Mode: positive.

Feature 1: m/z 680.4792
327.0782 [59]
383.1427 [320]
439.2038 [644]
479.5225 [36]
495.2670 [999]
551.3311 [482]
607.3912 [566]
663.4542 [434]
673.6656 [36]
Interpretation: Likely Tris(2,4-di-tert-butylphenyl)phosphate, CC(C)(C)c1ccc(OP(=O)(Oc2ccc(C(C)(C)C)cc2C(C)(C)C)Oc2ccc(C(C)(C)C)cc2C(C)(C)C)c(C(C)(C)C)c1 (C42H63O4P, [M+NH4]+). Likely class: Organic phosphoric acids and derivatives. RT 415 s.
Possible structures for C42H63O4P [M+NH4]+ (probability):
- Tris(2,4-di-tert-butylphenyl)phosphate, CC(C)(C)c1ccc(OP(=O)(Oc2ccc(C(C)(C)C)cc2C(C)(C)C)Oc2ccc(C(C)(C)C)cc2C(C)(C)C)c(C(C)(C)C)c1: 0.84
- something else: 0.16
Peaks:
- 663.4542 C42H64O4P+
- 607.3912 C38H56O4P+
- 551.3311 C34H48O4P+
- 495.2670 C30H40O4P+
- 439.2038 C26H32O4P+
- 383.1427 C22H24O4P+

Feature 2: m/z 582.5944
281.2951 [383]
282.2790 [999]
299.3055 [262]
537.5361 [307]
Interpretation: Tentatively N-[2-(hexadecanoylamino)ethyl]octadecanamide, CCCCCCCCCCCCCCCCCC(=O)NCCNC(=O)CCCCCCCCCCCCCCC or a related isomer (C36H72N2O2, [M+NH4]+). RT 420 s.
Possible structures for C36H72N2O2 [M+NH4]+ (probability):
- N-[2-(hexadecanoylamino)ethyl]octadecanamide, CCCCCCCCCCCCCCCCCC(=O)NCCNC(=O)CCCCCCCCCCCCCCC: 0.65
- something else: 0.35
Peaks:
- 537.5361 C34H69N2O2+
- 299.3055 C18H39N2O+
- 282.2790 C18H36NO+
- 281.2951 C18H37N2+

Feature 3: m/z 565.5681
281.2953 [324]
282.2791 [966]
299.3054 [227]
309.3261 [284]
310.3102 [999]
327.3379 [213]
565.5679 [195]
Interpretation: Likely N-[2-(hexadecanoylamino)ethyl]octadecanamide, CCCCCCCCCCCCCCCCCC(=O)NCCNC(=O)CCCCCCCCCCCCCCC or a close isomer (C36H72N2O2, [M+H]+). Likely class: Fatty Acyls. RT 420 s.
Possible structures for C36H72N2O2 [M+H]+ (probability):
- N-[2-(hexadecanoylamino)ethyl]octadecanamide, CCCCCCCCCCCCCCCCCC(=O)NCCNC(=O)CCCCCCCCCCCCCCC: 0.73
- something else: 0.27
Peaks:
- 565.5679 precursor
- 327.3379 C20H43N2O+
- 310.3102 C20H40NO+
- 309.3261 C20H41N2+
- 299.3054 C18H39N2O+
- 282.2791 C18H36NO+
- 281.2953 C18H37N2+

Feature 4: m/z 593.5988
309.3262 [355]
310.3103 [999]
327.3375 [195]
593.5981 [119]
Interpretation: Likely CCCCCCCCCCCCCCCCCC(=O)NCCNC(=O)CCCCCCCCCCCCCCCCC or a close isomer (C38H76N2O2, [M+H]+). Likely class: Fatty Acyls. RT 418 s.
Possible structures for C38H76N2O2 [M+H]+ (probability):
- CCCCCCCCCCCCCCCCCC(=O)NCCNC(=O)CCCCCCCCCCCCCCCCC: 0.75
- something else: 0.25
Peaks:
- 593.5981 precursor
- 327.3375 C20H43N2O+
- 310.3103 C20H40NO+
- 309.3262 C20H41N2+

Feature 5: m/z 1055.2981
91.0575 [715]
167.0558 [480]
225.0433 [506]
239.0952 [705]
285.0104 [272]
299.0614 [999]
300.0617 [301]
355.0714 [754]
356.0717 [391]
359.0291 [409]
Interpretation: Likely siloxane background ion. RT 419 s.

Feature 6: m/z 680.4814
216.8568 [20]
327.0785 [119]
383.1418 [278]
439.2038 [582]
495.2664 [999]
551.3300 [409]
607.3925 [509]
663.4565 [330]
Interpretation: Likely Tris(2,4-di-tert-butylphenyl)phosphate, CC(C)(C)c1ccc(OP(=O)(Oc2ccc(C(C)(C)C)cc2C(C)(C)C)Oc2ccc(C(C)(C)C)cc2C(C)(C)C)c(C(C)(C)C)c1 (C42H63O4P, [M+NH4]+). Likely class: Organic phosphoric acids and derivatives. RT 417 s.
Possible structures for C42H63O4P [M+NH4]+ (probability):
- Tris(2,4-di-tert-butylphenyl)phosphate, CC(C)(C)c1ccc(OP(=O)(Oc2ccc(C(C)(C)C)cc2C(C)(C)C)Oc2ccc(C(C)(C)C)cc2C(C)(C)C)c(C(C)(C)C)c1: 0.84
- something else: 0.16
Peaks:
- 663.4565 C42H64O4P+
- 607.3925 C38H56O4P+
- 551.3300 C34H48O4P+
- 495.2664 C30H40O4P+
- 439.2038 C26H32O4P+
- 383.1418 C22H24O4P+

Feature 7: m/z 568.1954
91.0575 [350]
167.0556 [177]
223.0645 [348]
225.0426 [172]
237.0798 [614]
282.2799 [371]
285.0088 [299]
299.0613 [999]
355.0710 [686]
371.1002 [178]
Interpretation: Likely siloxane background ion. RT 418 s.

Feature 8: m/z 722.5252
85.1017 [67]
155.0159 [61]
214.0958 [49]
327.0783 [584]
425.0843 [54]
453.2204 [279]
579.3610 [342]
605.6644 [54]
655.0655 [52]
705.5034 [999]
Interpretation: Best ion formula, uncertain: C45H73NO4P+. RT 415 s.
Possible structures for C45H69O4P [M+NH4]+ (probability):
- tris(4-nonylphenyl) phosphate, CCCCCCCCCc1ccc(OP(=O)(Oc2ccc(CCCCCCCCC)cc2)Oc2ccc(CCCCCCCCC)cc2)cc1: 0.20
- tris(2-nonylphenyl) phosphate, CCCCCCCCCc1ccccc1OP(=O)(Oc1ccccc1CCCCCCCCC)Oc1ccccc1CCCCCCCCC: 0.05
- (3-nonylphenyl) bis(4-nonylphenyl) phosphate, CCCCCCCCCc1ccc(OP(=O)(Oc2ccc(CCCCCCCCC)cc2)Oc2cccc(CCCCCCCCC)c2)cc1: 0.03
- CC(C)CCCCCCc1ccc(OP(=O)(Oc2ccc(CCCCCCC(C)C)cc2)Oc2ccc(CCCCCCC(C)C)cc2)cc1 (in silico): 0.03
- something else: 0.69
Peaks:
- 705.5034 C45H70O4P+
- 579.3610 C36H52O4P+
- 453.2204 C27H34O4P+
- 85.1017 C6H13+

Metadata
Mass spectrometer: Q-Exactive
Run type: blank
Method: Q-Exactive LC-MS/MS
Project: DOM Scripps Pier - 02162016
Tags: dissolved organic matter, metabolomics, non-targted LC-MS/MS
